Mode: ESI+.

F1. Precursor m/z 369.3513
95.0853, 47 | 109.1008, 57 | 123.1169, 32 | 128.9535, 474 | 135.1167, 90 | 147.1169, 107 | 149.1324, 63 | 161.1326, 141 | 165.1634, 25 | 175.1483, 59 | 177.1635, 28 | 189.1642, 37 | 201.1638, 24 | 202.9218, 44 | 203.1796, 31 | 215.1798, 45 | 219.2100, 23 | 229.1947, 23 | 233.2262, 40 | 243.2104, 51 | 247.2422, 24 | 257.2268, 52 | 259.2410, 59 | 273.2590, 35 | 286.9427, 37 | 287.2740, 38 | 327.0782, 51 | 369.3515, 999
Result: Peaks explained: 161.1326 C12H17+, 147.1169 C11H15+, 135.1167 C10H15+. [M+H-H2O]+ of C27H46O; best candidate, uncertain: Cholesterol, CC(C)CCCC(C)C1CCC2C3CC=C4CC(O)CCC4(C)C3CCC12C. Likely class: Steroids and steroid derivatives. Observed at 8.3 min.
Chance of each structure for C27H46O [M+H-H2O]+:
  58% Cholesterol, CC(C)CCCC(C)C1CCC2C3CC=C4CC(O)CCC4(C)C3CCC12C
  42% something else

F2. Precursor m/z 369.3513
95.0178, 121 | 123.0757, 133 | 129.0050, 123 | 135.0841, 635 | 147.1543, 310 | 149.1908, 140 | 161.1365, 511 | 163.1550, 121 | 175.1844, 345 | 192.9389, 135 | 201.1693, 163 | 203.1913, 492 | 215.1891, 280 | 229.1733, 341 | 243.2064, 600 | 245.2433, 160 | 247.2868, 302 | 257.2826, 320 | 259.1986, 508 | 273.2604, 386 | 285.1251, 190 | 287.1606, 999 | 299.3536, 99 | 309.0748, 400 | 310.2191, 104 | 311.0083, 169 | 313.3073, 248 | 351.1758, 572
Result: The ion is C27H45+. A better scan would help confirm this. Some main peaks are unassigned, so the spectrum may be mixed. Observed at 8.3 min.

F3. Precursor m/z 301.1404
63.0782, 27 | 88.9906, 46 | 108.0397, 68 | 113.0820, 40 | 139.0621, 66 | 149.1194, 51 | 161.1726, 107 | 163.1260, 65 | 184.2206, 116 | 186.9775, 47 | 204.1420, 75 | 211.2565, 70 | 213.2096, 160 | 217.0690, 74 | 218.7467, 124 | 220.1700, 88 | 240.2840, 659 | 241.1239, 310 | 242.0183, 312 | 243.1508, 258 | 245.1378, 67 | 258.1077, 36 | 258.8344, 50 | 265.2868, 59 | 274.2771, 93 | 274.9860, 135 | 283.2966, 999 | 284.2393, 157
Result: The ion is C16H22NaO4+. This ion alone may not settle the call. Some main peaks are unassigned, so the spectrum may be mixed. Observed at 8.3 min.

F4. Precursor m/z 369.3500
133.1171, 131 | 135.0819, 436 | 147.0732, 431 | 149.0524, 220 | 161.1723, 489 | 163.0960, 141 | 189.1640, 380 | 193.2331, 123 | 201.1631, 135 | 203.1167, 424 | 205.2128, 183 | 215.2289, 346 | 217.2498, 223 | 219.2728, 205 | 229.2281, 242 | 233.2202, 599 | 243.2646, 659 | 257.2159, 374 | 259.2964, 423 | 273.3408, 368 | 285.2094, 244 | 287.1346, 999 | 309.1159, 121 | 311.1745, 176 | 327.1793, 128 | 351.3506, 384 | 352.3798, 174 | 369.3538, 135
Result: Tentative composition C27H45+. A better scan would help confirm this. Some main peaks are unassigned, so the spectrum may be mixed. Observed at 8.4 min.

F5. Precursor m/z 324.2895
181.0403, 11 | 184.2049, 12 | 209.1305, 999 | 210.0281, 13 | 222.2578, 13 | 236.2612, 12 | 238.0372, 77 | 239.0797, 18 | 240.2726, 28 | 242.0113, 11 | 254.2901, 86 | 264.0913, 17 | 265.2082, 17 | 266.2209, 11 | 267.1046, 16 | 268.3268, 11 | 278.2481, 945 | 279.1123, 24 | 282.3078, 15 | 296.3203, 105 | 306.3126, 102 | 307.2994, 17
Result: Neutral losses: C2H6O to 278.2481. The ion is C20H38NO2+. A better scan would help confirm this. Some main peaks are unassigned, so the spectrum may be mixed. Observed at 8.5 min.

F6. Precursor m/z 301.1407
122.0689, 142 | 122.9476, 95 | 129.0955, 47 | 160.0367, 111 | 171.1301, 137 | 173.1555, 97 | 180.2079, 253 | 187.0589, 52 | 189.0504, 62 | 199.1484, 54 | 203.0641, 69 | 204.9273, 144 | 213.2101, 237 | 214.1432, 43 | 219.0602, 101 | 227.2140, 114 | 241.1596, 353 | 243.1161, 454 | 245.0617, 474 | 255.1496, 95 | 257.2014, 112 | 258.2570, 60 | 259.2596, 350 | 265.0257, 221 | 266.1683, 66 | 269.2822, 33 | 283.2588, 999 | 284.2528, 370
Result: Tentative composition C16H22NaO4+. This ion alone may not settle the call. Some main peaks are unassigned, so the spectrum may be mixed. Observed at 8.5 min.

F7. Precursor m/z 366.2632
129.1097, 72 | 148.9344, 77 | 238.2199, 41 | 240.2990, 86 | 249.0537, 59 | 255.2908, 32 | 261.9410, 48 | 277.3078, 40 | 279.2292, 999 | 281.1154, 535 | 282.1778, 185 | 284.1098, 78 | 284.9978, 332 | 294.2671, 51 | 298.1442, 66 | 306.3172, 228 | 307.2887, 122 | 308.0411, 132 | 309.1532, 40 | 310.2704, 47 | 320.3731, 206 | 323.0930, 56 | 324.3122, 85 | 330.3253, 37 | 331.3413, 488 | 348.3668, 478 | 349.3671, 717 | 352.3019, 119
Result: Tentative composition C21H36NO4+. Some main peaks are unassigned, so the spectrum may be mixed. Observed at 8.5 min.

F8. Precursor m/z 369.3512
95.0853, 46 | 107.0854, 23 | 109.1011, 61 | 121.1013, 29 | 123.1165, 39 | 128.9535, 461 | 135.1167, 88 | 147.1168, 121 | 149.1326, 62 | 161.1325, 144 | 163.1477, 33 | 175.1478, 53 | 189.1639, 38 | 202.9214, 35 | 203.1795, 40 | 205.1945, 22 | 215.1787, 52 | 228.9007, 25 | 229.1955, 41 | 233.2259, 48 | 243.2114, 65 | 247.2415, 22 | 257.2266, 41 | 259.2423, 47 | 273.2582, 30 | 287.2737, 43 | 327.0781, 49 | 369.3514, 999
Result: Assigned ions: 243.2114 C18H27+, 161.1325 C12H17+, 147.1168 C11H15+, 135.1167 C10H15+. [M+H-H2O]+ of C27H46O; best candidate, uncertain: Cholesterol, CC(C)CCCC(C)C1CCC2C3CC=C4CC(O)CCC4(C)C3CCC12C. Likely class: Steroids and steroid derivatives. Observed at 8.6 min.
Chance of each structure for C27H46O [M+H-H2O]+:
  58% Cholesterol, CC(C)CCCC(C)C1CCC2C3CC=C4CC(O)CCC4(C)C3CCC12C
  42% something else

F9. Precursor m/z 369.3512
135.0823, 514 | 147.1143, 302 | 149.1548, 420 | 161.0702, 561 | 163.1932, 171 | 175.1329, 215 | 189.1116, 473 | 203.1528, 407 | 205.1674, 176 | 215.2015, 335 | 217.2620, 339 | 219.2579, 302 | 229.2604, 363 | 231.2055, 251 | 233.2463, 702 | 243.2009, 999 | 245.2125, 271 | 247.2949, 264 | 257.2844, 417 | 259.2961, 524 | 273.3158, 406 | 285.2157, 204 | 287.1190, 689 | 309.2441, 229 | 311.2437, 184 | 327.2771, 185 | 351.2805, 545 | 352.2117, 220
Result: The ion is C27H45+. A better scan would help confirm this. Some main peaks are unassigned, so the spectrum may be mixed. Observed at 8.6 min.

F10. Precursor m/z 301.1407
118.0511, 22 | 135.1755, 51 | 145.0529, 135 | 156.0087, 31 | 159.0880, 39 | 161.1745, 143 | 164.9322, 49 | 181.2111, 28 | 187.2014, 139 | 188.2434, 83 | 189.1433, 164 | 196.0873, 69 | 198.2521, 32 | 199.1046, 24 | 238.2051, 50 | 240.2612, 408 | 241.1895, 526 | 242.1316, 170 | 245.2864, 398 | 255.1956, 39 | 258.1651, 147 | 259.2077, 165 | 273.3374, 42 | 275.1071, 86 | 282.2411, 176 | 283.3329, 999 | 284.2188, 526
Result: The ion is C16H22NaO4+. This ion alone may not settle the call. Some main peaks are unassigned, so the spectrum may be mixed. Observed at 8.7 min.

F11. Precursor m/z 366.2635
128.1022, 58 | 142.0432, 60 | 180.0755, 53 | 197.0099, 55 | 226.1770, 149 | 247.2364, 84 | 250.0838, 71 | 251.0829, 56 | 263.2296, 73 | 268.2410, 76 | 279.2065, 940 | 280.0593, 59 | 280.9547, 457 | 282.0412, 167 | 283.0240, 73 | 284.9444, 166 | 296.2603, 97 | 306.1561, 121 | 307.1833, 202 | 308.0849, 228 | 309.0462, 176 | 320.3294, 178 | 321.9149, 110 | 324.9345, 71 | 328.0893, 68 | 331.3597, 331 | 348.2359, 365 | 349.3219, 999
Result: Tentative composition C21H36NO4+. A better scan would help confirm this. Some main peaks are unassigned, so the spectrum may be mixed. Observed at 8.7 min.

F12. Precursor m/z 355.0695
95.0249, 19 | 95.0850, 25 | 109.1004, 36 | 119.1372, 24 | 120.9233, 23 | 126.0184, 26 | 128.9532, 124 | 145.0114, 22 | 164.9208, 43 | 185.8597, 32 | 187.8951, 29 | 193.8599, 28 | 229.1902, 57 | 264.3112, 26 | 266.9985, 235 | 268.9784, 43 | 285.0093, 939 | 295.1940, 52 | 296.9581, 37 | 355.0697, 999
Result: Likely siloxane background ion. Observed at 8.8 min.

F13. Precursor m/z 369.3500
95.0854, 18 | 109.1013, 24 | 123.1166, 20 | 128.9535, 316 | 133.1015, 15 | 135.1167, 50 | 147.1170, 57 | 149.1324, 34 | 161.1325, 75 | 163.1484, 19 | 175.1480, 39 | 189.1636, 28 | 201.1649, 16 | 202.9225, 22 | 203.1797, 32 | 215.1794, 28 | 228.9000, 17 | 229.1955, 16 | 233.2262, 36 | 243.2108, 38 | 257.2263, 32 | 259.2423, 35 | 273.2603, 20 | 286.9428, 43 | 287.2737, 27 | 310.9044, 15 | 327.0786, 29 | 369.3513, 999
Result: [M+H-H2O]+ of C27H46O; best candidate, uncertain: Cholesterol, CC(C)CCCC(C)C1CCC2C3CC=C4CC(O)CCC4(C)C3CCC12C. Likely class: Steroids and steroid derivatives. Observed at 8.9 min.
Chance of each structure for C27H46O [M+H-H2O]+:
  57% Cholesterol, CC(C)CCCC(C)C1CCC2C3CC=C4CC(O)CCC4(C)C3CCC12C
  43% something else

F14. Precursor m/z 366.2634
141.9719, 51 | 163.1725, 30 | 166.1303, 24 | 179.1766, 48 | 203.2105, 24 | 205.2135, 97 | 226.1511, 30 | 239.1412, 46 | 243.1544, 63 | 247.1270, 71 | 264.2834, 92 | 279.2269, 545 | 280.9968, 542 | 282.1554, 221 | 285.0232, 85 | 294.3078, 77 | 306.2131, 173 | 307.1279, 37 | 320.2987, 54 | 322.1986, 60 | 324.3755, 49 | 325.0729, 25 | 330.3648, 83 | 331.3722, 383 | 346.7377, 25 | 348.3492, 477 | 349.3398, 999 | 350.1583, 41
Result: Tentative composition C21H36NO4+. A better scan would help confirm this. Some main peaks are unassigned, so the spectrum may be mixed. Observed at 9.0 min.

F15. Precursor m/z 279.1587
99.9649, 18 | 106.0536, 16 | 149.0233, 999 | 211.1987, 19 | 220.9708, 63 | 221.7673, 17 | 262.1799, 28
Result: Ion C16H23O4+, likely [M+H]+ of C16H22O4; structure open. Likely class: Benzene and substituted derivatives. Observed at 9.0 min.
Chance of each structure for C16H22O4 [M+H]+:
  30% Dibutyl phthalate, CCCCOC(=O)c1ccccc1C(=O)OCCCC
  11% Diisobutyl phthalate, CC(C)COC(=O)c1ccccc1C(=O)OCC(C)C
  7% MEHP, CCCCC(CC)COC(=O)c1ccccc1C(=O)O
  5% Octyl hydrogen phthalate, CCCCCCCCOC(=O)c1ccccc1C(=O)O
  47% something else

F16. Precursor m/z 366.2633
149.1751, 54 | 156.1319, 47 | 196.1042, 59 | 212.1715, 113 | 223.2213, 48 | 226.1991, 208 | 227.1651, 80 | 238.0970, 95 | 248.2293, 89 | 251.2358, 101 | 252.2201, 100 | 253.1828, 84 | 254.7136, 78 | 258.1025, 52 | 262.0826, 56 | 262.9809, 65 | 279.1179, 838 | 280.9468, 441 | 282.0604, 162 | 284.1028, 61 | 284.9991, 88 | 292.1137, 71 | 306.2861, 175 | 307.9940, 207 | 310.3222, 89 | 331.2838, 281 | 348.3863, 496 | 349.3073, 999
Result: Tentative composition C21H36NO4+. A better scan would help confirm this. Some main peaks are unassigned, so the spectrum may be mixed. Observed at 9.1 min.

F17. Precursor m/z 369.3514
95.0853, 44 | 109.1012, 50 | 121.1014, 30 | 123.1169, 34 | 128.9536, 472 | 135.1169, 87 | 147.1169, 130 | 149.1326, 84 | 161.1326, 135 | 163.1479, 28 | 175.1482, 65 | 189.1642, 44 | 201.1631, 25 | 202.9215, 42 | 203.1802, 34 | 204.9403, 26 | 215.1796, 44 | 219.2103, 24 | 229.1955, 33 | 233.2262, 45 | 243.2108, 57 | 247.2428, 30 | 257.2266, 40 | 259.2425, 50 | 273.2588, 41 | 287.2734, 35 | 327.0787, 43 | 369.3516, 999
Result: Fragment formulas: 243.2108 C18H27+, 175.1482 C13H19+, 161.1326 C12H17+, 149.1326 C11H17+, 147.1169 C11H15+, 135.1169 C10H15+. [M+H-H2O]+ of C27H46O; best candidate, uncertain: Cholesterol, CC(C)CCCC(C)C1CCC2C3CC=C4CC(O)CCC4(C)C3CCC12C. Observed at 9.1 min.
Chance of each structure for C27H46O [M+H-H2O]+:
  58% Cholesterol, CC(C)CCCC(C)C1CCC2C3CC=C4CC(O)CCC4(C)C3CCC12C
  42% something else

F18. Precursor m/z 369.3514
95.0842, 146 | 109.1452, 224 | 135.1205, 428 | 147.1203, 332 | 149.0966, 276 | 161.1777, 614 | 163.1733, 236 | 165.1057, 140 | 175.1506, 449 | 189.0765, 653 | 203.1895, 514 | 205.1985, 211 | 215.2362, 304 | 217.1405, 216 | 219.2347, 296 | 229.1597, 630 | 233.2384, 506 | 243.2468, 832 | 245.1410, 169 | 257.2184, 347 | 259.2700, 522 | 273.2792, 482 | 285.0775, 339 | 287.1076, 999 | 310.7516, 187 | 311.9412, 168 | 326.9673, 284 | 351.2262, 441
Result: The ion is C27H45+. A better scan would help confirm this. Some main peaks are unassigned, so the spectrum may be mixed. Observed at 9.1 min.

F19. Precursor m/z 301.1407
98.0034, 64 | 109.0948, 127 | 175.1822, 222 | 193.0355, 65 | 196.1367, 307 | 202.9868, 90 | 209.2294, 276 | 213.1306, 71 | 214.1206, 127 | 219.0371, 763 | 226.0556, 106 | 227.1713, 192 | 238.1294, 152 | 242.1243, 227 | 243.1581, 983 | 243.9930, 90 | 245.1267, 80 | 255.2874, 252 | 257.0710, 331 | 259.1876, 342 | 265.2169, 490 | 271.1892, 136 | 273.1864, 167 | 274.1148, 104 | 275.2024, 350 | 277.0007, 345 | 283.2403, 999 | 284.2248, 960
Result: Tentative composition C16H22NaO4+. A better scan would help confirm this. Some main peaks are unassigned, so the spectrum may be mixed. Observed at 9.2 min.

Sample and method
Instrument: LTQ Velos ETD
Method: LC-MS/MS lipidomics, positive mode
Run type: blank
Study: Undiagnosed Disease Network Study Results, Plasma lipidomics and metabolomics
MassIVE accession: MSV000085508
